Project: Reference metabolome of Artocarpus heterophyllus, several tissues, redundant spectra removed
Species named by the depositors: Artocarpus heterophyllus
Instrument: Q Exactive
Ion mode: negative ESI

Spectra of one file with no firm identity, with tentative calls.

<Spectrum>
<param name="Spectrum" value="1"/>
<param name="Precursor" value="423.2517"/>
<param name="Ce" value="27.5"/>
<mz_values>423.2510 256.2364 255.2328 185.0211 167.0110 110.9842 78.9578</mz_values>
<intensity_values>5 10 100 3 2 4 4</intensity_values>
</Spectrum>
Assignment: [M-H]- of C20H41O7P; a weak lead is CCCCCCCCCCCCCCCC(=O)OCC(O)COP(=O)(O)OC or something close to it. Likely class: Glycerophospholipids.
Annotated peaks: 423.2510 precursor; 255.2328 C16H31O2- loss of C4H9O5P
Candidates for C20H41O7P [M-H]-, with the chance of each: CCCCCCCCCCCCCCCC(=O)OCC(O)COP(=O)(O)OC: 56%; CCCCCCCCCCCCCCCC(=O)OC(CO)COP(=O)(O)OC (in silico): 4%; (2-methoxy-3-phosphonooxypropyl) hexadecanoate, CCCCCCCCCCCCCCCC(=O)OCC(COP(=O)(O)O)OC: 4%; not listed: 36%

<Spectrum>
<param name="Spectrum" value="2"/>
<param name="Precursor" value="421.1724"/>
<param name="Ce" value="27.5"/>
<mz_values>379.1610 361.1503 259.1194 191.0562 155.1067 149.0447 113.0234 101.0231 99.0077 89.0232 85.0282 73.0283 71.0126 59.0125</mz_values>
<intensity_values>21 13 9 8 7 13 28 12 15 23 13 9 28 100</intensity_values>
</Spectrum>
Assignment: Formula candidates: C19H25N4O7- (89% of fragment height). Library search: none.

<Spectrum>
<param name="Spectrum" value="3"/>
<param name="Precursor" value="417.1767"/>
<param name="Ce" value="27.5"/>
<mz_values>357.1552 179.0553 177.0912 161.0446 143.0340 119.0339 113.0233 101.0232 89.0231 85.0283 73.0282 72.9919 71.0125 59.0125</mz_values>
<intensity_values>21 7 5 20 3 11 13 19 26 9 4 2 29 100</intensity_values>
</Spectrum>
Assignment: Tentative composition C19H29O10-. The call may need more than this one scan.

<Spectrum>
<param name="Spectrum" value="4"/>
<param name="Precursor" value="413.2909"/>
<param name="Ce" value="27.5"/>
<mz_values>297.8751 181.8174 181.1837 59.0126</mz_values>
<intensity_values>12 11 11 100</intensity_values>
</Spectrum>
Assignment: Likely formula C23H42O6 ([M-H]-, ion C23H41O6-).

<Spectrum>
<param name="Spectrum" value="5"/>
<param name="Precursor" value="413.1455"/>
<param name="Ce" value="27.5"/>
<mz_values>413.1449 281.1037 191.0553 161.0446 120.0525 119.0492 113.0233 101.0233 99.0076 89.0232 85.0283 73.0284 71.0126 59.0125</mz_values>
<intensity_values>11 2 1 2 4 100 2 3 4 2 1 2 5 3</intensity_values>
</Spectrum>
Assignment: Likely formula C19H26O10 ([M-H]-, ion C19H25O10-).

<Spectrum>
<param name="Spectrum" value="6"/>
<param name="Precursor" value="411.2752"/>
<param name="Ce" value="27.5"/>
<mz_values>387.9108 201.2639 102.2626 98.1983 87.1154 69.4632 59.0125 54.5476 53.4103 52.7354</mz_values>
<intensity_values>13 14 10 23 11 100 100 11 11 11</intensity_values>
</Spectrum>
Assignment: Likely formula C23H40O6 ([M-H]-, ion C23H39O6-). Much of the strong signal is not assigned to this ion.

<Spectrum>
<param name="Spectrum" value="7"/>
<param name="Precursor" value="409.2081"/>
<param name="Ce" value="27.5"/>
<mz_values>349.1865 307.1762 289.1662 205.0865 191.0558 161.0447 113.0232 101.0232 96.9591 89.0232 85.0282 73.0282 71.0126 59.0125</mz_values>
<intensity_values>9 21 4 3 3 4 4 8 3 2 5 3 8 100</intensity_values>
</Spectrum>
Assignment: Tentative composition C18H33O10-. The call may need more than this one scan.

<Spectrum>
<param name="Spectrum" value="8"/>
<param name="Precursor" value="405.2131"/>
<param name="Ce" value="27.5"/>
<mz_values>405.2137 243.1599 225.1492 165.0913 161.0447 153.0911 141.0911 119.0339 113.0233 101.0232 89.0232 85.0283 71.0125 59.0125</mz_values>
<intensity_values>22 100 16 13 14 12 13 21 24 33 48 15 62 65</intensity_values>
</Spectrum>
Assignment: Precursor loses C6H10O5 to 243.1599, C6H12O6 to 225.1492. No formula scored well. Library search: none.
